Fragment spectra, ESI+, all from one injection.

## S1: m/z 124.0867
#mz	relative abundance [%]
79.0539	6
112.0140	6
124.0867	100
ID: The ion is C6H10N3+. Eluted at 5.0 min.

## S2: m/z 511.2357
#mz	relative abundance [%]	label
195.1181	11	C10H20NaS+
237.0789	16	C9H17O5S+
288.1557	11
356.3717	12
376.1222	12
408.3139	11
413.2678	100	C24H38NaO4+ loss of H2O4S
414.2695	31
431.2716	14
432.2734	15
ID: C24H40NaO8S+; most likely C24H40O8S as [M+Na]+. No structure assigned. Confidence 0.79. Eluted at 4.0 min.

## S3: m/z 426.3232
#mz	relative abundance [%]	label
119.0809	8
161.1303	13
213.1626	11	C16H21+
247.1718	8
355.2634	100	C24H35O2+ loss of H9NO3
356.2654	30
373.2714	74
374.2799	13	C24H38O3+•
391.2939	8
426.3217	17	C24H44NO5+ (precursor)
ID: [M+NH4]+ of C24H40O5; probably cholic acid, CC(CCC(=O)O)C1CCC2C3C(O)CC4CC(O)CCC4(C)C3CC(O)C12C or a near isomer. Class: Steroids and steroid derivatives. Confidence 0.88. Eluted at 4.6 min.
Candidates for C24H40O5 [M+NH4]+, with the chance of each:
cholic acid, CC(CCC(=O)O)C1CCC2C3C(O)CC4CC(O)CCC4(C)C3CC(O)C12C 0.28
1,3,12-Trihydroxycholan-24-oic acid, CC(CCC(=O)O)C1CCC2C3CCC4CC(O)CC(O)C4(C)C3CC(O)C12C 0.11
1beta,3alpha,7alpha-Trihydroxy-5beta-cholan-24-oic Acid, CC(CCC(=O)O)C1CCC2C3C(O)CC4CC(O)CC(O)C4(C)C3CCC12C 0.06
6a,12a-Dihydroxylithocholic acid, CC(CCC(=O)O)C1CCC2C3CC(O)C4CC(O)CCC4(C)C3CC(O)C12C 0.05
avicholic acid, CC(CCC(=O)O)C1C(O)CC2C3C(O)CC4CC(O)CCC4(C)C3CCC21C 0.04
something else 0.46

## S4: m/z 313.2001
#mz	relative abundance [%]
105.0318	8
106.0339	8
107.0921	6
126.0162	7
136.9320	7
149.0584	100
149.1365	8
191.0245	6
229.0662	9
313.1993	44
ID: Tentative composition C17H29O5+. This scan alone may not settle the call. Eluted at 4.0 min.

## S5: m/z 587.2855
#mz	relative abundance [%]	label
331.1657	10	C18H23N2O4+
331.1853	10	C15H27N2O6+
343.1654	100	C19H23N2O4+
344.1717	38
462.1988	21
463.2198	19
464.2149	26
465.2281	35
585.2653	22
587.2876	65	C33H39N4O6+ (precursor)
ID: Tentative composition C33H39N4O6+. Confidence 0.54. Eluted at 4.2 min.
Candidates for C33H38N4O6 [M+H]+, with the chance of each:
Phycourobilin, C=CC1=C(C)C(CC2=NC(=Cc3[nH]c(CC4NC(=O)C(C)=C4C=C)c(C)c3CCC(=O)O)C(CCC(=O)O)=C2C)NC1=O 0.15
C=CC1=C(C)C(Cc2[nH]c(C=c3[nH]c(=CC4=NC(=O)C(C)C4=CC)c(C)c3CCC(=O)O)c(CCC(=O)O)c2C)NC1=O 0.06
something else 0.79

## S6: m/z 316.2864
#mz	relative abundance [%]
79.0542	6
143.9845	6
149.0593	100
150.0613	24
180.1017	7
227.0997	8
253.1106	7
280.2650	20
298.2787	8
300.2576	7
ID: The ion is C18H38NO3+. This scan alone may not settle the call. Eluted at 4.8 min.

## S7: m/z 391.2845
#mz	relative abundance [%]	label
145.1006	8	C11H13+
159.1140	8
213.1667	13
241.2009	8
245.1536	12	C16H21O2+
355.2643	100	C24H35O2+ loss of 2 H2O
356.2629	21
373.2762	33
374.2889	13
391.2853	11	C24H39O4+ (precursor)
ID: The ion is C24H39O4+. This scan alone may not settle the call. Confidence 0.97. Eluted at 4.5 min.

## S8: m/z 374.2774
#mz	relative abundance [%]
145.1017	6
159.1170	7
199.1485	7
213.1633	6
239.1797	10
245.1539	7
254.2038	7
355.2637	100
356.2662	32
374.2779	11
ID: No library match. Formula: undetermined. Small ions: 159.1170 C12H15+, 145.1017 C11H13+. Eluted at 4.5 min.

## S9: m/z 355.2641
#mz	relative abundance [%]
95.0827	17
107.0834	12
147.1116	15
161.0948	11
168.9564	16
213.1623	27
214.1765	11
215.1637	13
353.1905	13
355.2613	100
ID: Tentative composition C24H35O2+. Eluted at 4.0 min.

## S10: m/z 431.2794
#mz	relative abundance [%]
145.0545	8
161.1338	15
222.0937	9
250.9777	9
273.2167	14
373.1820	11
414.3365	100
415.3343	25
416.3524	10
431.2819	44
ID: Tentative composition C24H40NaO5+. This scan alone may not settle the call. Much of the strong signal is not assigned to this ion. Eluted at 4.0 min.

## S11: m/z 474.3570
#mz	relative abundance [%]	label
161.1317	23	C12H17+
215.1775	11
255.2129	27
273.2246	55
357.2791	95	C24H37O2+
358.2786	14
412.3181	10
414.3345	92	C27H44NO2+ loss of C2H4O2
415.3361	25
474.3587	100	C29H48NO4+ (precursor)
ID: Tentative composition C29H48NO4+. Class: Steroids and steroid derivatives. Confidence 0.57. Eluted at 4.4 min.

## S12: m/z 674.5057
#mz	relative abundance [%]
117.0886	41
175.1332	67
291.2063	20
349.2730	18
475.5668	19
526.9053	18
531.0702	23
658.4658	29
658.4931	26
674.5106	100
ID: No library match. Formula: undetermined. Eluted at 5.1 min.

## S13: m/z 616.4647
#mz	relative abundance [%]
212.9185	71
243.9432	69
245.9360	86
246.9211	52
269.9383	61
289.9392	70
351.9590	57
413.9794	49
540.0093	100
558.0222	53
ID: Tentative composition C30H66NO11+. This scan alone may not settle the call. Much of the strong signal is not assigned to this ion. Eluted at 4.8 min.

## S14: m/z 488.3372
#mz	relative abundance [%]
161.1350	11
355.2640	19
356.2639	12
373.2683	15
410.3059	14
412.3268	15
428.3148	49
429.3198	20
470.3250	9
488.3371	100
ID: The ion is C29H46NO5+. Eluted at 4.0 min.

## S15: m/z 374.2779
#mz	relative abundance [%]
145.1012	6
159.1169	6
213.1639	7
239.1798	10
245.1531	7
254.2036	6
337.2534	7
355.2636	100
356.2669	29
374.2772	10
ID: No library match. Formula: undetermined. Small ions: 159.1169 C12H15+, 145.1012 C11H13+. Eluted at 4.5 min.

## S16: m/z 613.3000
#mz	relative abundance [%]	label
175.1475	17	C13H19+
202.0856	62	C12H12NO2+
311.1353	28
313.1507	57
323.1364	16
325.1515	34
493.2019	16
511.2041	17
611.2803	36
613.3033	100	C33H42N4NaO6+ (precursor)
ID: Tentative composition C33H42N4NaO6+. This scan alone may not settle the call. Confidence 0.78. Eluted at 4.6 min.

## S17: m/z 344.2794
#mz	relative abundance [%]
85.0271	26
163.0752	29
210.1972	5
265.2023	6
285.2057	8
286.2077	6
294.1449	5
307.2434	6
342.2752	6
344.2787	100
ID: Tentative composition C19H38NO4+. Eluted at 4.9 min.

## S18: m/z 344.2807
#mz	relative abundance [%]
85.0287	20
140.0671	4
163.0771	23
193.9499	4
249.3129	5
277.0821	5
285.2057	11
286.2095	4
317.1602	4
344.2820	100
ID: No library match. Formula: undetermined. Mass differences fit C3H9N to 285.2057. Small ions: 85.0287 C4H5O2+. Eluted at 5.0 min.

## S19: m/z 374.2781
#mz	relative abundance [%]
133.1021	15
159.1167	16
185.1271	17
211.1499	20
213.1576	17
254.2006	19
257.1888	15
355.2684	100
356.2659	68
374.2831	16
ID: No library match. Formula: undetermined. Mass differences fit H2O to 356.2659. Small ions: 159.1167 C12H15+, 133.1021 C10H13+. Eluted at 4.0 min.

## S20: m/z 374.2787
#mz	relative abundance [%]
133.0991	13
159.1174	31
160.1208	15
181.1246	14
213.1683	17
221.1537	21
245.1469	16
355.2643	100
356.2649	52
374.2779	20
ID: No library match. Formula: undetermined. Small ions: 159.1174 C12H15+. Eluted at 4.0 min.

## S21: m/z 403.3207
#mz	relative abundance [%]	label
129.0870	10
215.1852	6
253.1920	9
323.2780	8
349.2894	11	C26H37+ loss of 3 H2O
350.2967	7
367.2996	17	C26H39O+ loss of 2 H2O
385.3106	100	C26H41O2+ loss of H2O
386.3196	22	C26H42O2+•
403.3208	39	C26H43O3+ (precursor)
ID: Tentatively CC(CCC(O)CCO)C1CCC2C3C(O)CC4CC(O)CCC4(C)C3CC(O)C12C or a related isomer (C26H46O5, [M+H-2H2O]+). Class: Steroids and steroid derivatives. Confidence 0.62. Eluted at 4.4 min.

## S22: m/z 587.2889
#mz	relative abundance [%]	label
343.1650	100	C19H23N2O4+
344.1683	24
390.1833	10
392.1873	8	C24H26NO4+
462.2024	22	C26H28N3O5+
463.2072	12
464.2197	20
465.2209	15
585.2729	23
587.2854	40	C33H39N4O6+ (precursor)
ID: C33H39N4O6+; most likely C33H38N4O6 as [M+H]+. No structure assigned. Class: Tetrapyrroles and derivatives. This scan alone may not settle the call. Confidence 0.90. Eluted at 4.2 min.
Candidates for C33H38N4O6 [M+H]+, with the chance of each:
C=CC1=C(C)C(Cc2[nH]c(C=c3[nH]c(=CC4=NC(=O)C(C)C4=CC)c(C)c3CCC(=O)O)c(CCC(=O)O)c2C)NC1=O 0.38
something else 0.62

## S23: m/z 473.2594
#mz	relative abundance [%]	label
149.0904	6
189.1632	7	C14H21+
271.2031	13
357.2809	100	C21H41O2S+
358.2784	23
375.2938	8
376.2854	7
405.0443	6
412.3224	12
413.3327	10
ID: C24H41O7S+; most likely C24H40O7S as [M+H]+. No structure assigned. Class: Steroids and steroid derivatives. This scan alone may not settle the call. Confidence 0.80. Eluted at 4.3 min.

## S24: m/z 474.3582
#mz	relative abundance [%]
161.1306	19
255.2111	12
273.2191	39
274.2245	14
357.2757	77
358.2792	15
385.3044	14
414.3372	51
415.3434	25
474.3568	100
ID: The ion is C29H48NO4+. This scan alone may not settle the call. Eluted at 4.4 min.

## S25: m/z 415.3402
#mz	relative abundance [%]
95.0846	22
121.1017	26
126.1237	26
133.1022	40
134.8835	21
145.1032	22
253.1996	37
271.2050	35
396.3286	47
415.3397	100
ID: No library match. Formula: undetermined. Small ions: 121.1017 C9H13+, 95.0846 C7H11+. Eluted at 4.3 min.

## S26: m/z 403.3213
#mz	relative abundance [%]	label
119.0865	18
135.1146	10
147.1157	13
239.1794	16
323.2699	11
349.2867	13
367.2984	16	C26H39O+ loss of 2 H2O
385.3106	100	C26H41O2+ loss of H2O
386.3141	32
403.3253	45	C26H43O3+ (precursor)
ID: The ion is C26H43O3+. This scan alone may not settle the call. Confidence 0.95. Eluted at 4.4 min.

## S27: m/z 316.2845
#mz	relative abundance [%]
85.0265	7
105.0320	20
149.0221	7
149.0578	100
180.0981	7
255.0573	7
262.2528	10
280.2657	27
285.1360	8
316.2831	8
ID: The ion is C18H38NO3+. This scan alone may not settle the call. Much of the strong signal is not assigned to this ion. Eluted at 4.8 min.

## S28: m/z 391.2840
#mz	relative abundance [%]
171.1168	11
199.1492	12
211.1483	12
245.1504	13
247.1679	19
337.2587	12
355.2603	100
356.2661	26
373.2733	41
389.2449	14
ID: The ion is C24H39O4+. Eluted at 4.2 min.

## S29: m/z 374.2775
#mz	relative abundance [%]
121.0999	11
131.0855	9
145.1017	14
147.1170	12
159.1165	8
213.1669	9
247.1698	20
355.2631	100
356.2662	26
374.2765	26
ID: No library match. Formula: undetermined. Small ions: 159.1165 C12H15+, 147.1170 C11H15+, 145.1017 C11H13+, 131.0855 C10H11+. Eluted at 4.2 min.

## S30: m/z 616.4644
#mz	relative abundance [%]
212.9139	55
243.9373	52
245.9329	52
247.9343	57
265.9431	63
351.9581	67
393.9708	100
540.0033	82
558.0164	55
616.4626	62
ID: The ion is C30H66NO11+. This scan alone may not settle the call. Much of the strong signal is not assigned to this ion. Eluted at 4.8 min.

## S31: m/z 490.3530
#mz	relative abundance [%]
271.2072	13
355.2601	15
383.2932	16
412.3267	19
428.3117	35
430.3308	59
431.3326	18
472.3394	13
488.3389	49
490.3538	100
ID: C29H48NO5+; most likely C29H47NO5 as [M+H]+. No structure assigned. Eluted at 4.0 min.

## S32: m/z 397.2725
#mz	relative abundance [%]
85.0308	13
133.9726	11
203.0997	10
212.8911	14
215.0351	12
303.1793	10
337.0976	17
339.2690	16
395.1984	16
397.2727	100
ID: The ion is C24H38NaO3+. This ion alone may not settle the call. Eluted at 4.4 min.

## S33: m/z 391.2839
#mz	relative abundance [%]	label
147.1169	10	C11H15+
245.1552	7
247.1716	18
273.1869	7
337.2572	11
355.2630	100	C24H35O2+ loss of 2 H2O
356.2657	28
373.2739	76	C24H37O3+ loss of H2O
374.2757	18
391.2810	19	C24H39O4+ (precursor)
ID: The ion is C24H39O4+. Class: Steroids and steroid derivatives. This scan alone may not settle the call. Confidence 0.98. Eluted at 4.2 min.
Candidates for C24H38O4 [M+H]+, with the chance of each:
3a,7k-chenodeoxy-cholic-acid, CC(CCC(=O)O)C1CCC2C3C(=O)CC4CC(O)CCC4(C)C3CCC12C 0.07
3beta-Hydroxy-11-oxo-5beta-cholan-24-oic Acid, CC(CCC(=O)O)C1CCC2C3CCC4CC(O)CCC4(C)C3C(=O)CC12C 0.06
7alpha-hydroxy-3-oxo-5beta-cholan-24-oate, CC(CCC(=O)O)C1CCC2C3C(O)CC4CC(=O)CCC4(C)C3CCC12C 0.04
12alpha-hydroxy-3-oxo-5beta-cholan-24-oate, CC(CCC(=O)O)C1CCC2C3CCC4CC(=O)CCC4(C)C3CC(O)C12C 0.03
something else 0.80

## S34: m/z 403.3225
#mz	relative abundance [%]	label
129.0907	22	C7H13O2+
145.1034	28
159.1155	13
187.1478	18	C14H19+
199.1521	16
253.1956	15
367.3007	18	C26H39O+ loss of 2 H2O
385.3099	100	C26H41O2+ loss of H2O
386.3126	29
403.3190	22	C26H43O3+ (precursor)
ID: Tentative composition C26H43O3+. Confidence 0.88. Eluted at 4.4 min.

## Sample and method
Species: Homo sapiens
Mass spectrometer: impact
Study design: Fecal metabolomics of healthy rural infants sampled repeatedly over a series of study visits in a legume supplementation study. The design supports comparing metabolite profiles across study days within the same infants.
Sample: extract: ethanol-water (9:1); material: feces; time: day 12; method: C18 reverse phase, ESI positive, Maxis Impact HD; clinical group: healthy
Dataset: Malawi Legume Study
Keywords: Stool, metabolomics
Accession: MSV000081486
